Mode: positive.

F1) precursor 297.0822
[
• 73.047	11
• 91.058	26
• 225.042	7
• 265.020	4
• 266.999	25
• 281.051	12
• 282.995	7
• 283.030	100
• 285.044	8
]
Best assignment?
Probably not a sample metabolite as such: iron adduct ion, FeC10H25O4S+. Confidence 0.68. Retention time: 0.3 min.

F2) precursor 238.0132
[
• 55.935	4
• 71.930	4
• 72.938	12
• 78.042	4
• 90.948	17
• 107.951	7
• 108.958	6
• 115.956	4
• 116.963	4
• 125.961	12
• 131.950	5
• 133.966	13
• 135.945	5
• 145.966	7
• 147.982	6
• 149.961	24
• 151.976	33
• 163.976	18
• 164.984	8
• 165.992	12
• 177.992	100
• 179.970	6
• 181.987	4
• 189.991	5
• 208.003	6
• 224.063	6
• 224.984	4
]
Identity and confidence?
Likely inorganic or metal-containing ion. Confidence 0.80. Retention time: 0.3 min.

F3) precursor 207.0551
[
• 103.024	5
• 123.023	12
• 133.034	21
• 135.023	10
• 151.044	13
• 153.033	6
• 159.050	10
• 164.984	7
• 177.060	6
• 179.060	100 [C12H7N2+]
• 197.071	18
]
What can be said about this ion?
[M+H-H2O]+ of C13H8N2O2, probably phenazine-1-carboxylic acid, O=C(O)c1cccc2nc3ccccc3nc12. Confidence 0.80. Retention time: 0.3 min.
Possible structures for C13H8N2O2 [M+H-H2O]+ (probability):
  0.80 phenazine-1-carboxylic acid, O=C(O)c1cccc2nc3ccccc3nc12
  0.06 phenazin-1-yl formate, O=COc1cccc2nc3ccccc3nc12
  0.14 none of these

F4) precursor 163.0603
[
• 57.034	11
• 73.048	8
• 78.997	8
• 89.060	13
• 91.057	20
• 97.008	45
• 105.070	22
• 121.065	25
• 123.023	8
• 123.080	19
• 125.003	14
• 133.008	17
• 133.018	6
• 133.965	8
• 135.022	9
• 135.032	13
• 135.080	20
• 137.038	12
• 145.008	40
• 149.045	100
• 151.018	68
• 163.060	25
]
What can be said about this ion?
Probably not a sample metabolite as such: aluminium adduct ion, AlC5H14NOS+. Confidence 0.78. Retention time: 0.3 min.

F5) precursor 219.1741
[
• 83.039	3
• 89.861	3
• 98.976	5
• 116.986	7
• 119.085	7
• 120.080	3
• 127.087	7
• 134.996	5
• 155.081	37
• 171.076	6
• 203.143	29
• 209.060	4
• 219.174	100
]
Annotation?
The ion is C15H23O+. A better scan would help confirm this. Retention time: 0.3 min.

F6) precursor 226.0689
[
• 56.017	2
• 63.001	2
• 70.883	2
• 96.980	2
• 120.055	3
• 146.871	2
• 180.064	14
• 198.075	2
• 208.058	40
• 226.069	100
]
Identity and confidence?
The ion is C13H9N2O2+. The selected precursor is its M+1 isotope peak. Retention time: 0.3 min.

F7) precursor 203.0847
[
• 99.056	12 [C4H7N2O+]
• 127.087	21 [C6H11N2O+]
• 155.081	100 [C7H11N2O2+]
]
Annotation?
Likely formula C8H14N2O2S ([M+H]+, ion C8H15N2O2S+). Confidence 0.83. Retention time: 0.4 min.
Possible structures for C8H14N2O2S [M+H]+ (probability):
  0.16 3-methyl-6-(2-methylsulfanylethyl)piperazine-2,5-dione, CSCCC1NC(=O)C(C)NC1=O (in silico)
  0.84 none of these

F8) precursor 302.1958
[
• 62.061	8 [C2H8NO+]
• 81.070	8 [C6H9+]
• 102.092	100 [C5H12NO+]
• 123.117	30 [C9H15+]
• 202.106	6
• 224.990	5
• 302.196	28 [C15H28NO5+ (precursor)]
]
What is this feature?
Likely formula C15H27NO5 ([M+H]+, ion C15H28NO5+). Confidence 0.85. Retention time: 0.4 min.
Possible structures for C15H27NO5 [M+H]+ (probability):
  0.54 CC1(C)CC(OC(=O)CCC(=O)O)CC(C)(C)N1CCO
  0.46 none of these

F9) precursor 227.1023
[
• 70.066	100 [C4H8N+]
• 84.045	23 [C4H6NO+]
• 86.097	18 [C5H12N+]
• 114.091	4 [C6H12NO+]
• 125.071	20 [C6H9N2O+]
• 181.097	49 [C9H13N2O2+]
• 185.093	4 [C8H13N2O3+]
• 209.060	5
• 209.092	53 [C10H13N2O3+]
]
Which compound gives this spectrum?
[M+H]+ of C10H14N2O4; a weak lead is Cyclo(Pro-Glu), O=C(O)CCC1NC(=O)C2CCCN2C1=O or something close to it. Class: Carboxylic acids and derivatives. Confidence 0.62. Retention time: 0.4 min.
Possible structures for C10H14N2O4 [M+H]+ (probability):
  0.62 Cyclo(Pro-Glu), O=C(O)CCC1NC(=O)C2CCCN2C1=O
  0.04 CC(C(=O)O)N1CC(=O)N2CCCC2C1=O
  0.34 none of these

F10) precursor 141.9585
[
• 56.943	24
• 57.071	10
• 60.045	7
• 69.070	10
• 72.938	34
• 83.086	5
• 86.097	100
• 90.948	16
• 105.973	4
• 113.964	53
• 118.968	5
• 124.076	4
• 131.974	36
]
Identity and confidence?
Likely inorganic or metal-containing ion. Confidence 0.80. Retention time: 0.4 min.

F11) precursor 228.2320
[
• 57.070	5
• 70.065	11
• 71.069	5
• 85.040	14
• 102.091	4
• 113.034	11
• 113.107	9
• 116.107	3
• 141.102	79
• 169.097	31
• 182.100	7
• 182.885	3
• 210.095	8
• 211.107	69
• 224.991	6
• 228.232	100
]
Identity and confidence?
Best ion formula, uncertain: C14H30NO+. A better scan would help confirm this. Some main peaks are unassigned, so the spectrum may be mixed. Retention time: 0.4 min.

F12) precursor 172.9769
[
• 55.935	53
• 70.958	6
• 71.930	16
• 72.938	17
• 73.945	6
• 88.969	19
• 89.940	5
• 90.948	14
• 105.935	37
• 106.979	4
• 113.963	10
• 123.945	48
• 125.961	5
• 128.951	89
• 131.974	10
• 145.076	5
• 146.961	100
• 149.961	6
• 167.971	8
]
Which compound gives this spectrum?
Likely inorganic or metal-containing ion. Confidence 0.80. Retention time: 0.4 min.

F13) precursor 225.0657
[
• 179.060	15 [C12H7N2+]
• 197.071	2 [C12H9N2O+]
• 207.055	39 [C13H7N2O+]
• 225.065	100 [C13H9N2O2+ (precursor)]
]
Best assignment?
[M+H]+ of C13H8N2O2, probably phenazine-1-carboxylic acid, O=C(O)c1cccc2nc3ccccc3nc12. Class: Diazanaphthalenes. Confidence 0.90. Retention time: 0.5 min.
Possible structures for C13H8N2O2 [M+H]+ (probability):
  0.90 phenazine-1-carboxylic acid, O=C(O)c1cccc2nc3ccccc3nc12
  0.10 none of these

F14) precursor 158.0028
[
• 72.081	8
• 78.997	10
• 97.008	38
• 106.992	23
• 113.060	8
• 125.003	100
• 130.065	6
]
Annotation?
No confident formula. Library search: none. Retention time: 0.5 min.

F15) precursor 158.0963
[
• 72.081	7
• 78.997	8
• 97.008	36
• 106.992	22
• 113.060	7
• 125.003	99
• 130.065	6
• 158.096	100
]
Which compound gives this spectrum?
Best ion formula, uncertain: C11H12N+. This spectrum alone may not be enough to confirm it. Some main peaks are unassigned, so the spectrum may be mixed. Retention time: 0.5 min.

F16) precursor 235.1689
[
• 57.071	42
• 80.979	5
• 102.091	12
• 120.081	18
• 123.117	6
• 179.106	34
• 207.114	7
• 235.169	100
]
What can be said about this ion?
Mass differences fit C4H8 to 179.106. Fragments with one fitting formula: 123.117 C9H15+. No confident formula. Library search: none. Retention time: 0.5 min.

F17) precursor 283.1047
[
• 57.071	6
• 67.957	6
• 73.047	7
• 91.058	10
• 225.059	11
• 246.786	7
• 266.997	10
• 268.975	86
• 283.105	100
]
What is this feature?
The ion is C14H16N2NaO3+. This ion alone may not settle the call. Retention time: 0.6 min.

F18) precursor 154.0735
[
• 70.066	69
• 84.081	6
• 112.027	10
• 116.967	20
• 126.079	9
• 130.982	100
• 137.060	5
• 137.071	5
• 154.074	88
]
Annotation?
Fragments with one fitting formula: 84.081 C5H10N+. No confident formula. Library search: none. Retention time: 0.6 min.

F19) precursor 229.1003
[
• 70.066	5 [C4H8N+]
• 125.071	32 [C6H9N2O+]
• 153.102	15 [C8H13N2O+]
• 181.097	100 [C9H13N2O2+]
• 229.100	10 [C10H17N2O2S+ (precursor)]
]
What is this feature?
[M+H]+ of C10H16N2O2S; a weak lead is cyclo(methionylpropyl), CSCCC1NC(=O)C2CCCN2C1=O or something close to it. Confidence 0.60. Retention time: 0.7 min.
Possible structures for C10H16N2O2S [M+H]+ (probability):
  0.60 cyclo(methionylpropyl), CSCCC1NC(=O)C2CCCN2C1=O
  0.40 none of these

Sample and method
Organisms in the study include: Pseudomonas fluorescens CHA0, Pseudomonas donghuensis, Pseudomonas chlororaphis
Acquired on: Q Exactive HF
Preparation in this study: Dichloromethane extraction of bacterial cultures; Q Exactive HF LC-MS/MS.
Extract: dichloromethane
Study: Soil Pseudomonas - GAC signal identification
